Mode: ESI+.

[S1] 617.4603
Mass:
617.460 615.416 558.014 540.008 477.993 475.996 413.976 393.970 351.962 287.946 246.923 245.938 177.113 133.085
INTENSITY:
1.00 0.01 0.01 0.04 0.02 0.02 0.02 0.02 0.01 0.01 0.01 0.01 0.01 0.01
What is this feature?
Tentative composition C32H66NaO9+. Another ion of the same compound would help confirm this. Elutes at 463 s.

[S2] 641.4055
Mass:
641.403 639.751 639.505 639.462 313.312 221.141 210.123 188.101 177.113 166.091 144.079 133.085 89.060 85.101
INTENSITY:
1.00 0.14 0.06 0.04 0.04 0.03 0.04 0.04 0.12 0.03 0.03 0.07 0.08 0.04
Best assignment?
Tentative composition C36H58NaO8+. A better scan would help confirm this. Elutes at 463 s.

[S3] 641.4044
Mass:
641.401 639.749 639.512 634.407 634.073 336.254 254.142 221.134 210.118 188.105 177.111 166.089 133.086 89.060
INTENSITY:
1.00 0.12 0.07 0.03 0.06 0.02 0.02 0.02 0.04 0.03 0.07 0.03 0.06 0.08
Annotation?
Tentative composition C36H58NaO8+. A better scan would help confirm this. Elutes at 464 s.

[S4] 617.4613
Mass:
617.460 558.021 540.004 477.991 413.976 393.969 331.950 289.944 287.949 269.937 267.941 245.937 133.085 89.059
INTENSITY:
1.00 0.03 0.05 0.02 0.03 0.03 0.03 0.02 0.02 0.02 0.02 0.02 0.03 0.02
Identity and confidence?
Tentative composition C32H66NaO9+. Another ion of the same compound would help confirm this. Elutes at 464 s.

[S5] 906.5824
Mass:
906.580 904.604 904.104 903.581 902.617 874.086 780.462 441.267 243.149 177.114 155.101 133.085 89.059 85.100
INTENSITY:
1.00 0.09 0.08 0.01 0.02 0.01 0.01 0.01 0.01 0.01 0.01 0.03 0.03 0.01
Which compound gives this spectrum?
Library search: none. No formula scored well. Small ions: 89.059 C4H9O2+, 85.100 C6H13+. Possible markers: 89.059 (polyethylene glycol unit). Elutes at 466 s.

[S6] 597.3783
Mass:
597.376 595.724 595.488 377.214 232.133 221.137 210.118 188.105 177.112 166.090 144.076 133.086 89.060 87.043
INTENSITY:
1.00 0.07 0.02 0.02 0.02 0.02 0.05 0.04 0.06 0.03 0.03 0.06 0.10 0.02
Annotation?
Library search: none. No formula scored well. Small ions: 133.086 C6H13O3+, 89.060 C4H9O2+. Possible markers: 133.086 (polyethylene glycol unit), 89.060 (polyethylene glycol unit). Elutes at 466 s.

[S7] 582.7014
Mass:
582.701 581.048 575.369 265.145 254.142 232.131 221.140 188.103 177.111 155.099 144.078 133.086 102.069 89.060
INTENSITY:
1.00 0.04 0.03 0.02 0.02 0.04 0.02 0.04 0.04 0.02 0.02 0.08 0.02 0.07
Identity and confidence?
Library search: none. No formula scored well. Small ions: 133.086 C6H13O3+, 89.060 C4H9O2+. Possible markers: 133.086 (polyethylene glycol unit), 89.060 (polyethylene glycol unit). Elutes at 468 s.

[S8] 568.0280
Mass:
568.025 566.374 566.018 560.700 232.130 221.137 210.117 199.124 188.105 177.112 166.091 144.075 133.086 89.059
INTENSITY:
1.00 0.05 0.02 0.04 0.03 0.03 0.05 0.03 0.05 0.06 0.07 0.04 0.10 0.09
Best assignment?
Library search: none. No formula scored well. Small ions: 133.086 C6H13O3+, 89.059 C4H9O2+. Possible markers: 133.086 (polyethylene glycol unit), 89.059 (polyethylene glycol unit). Elutes at 468 s.
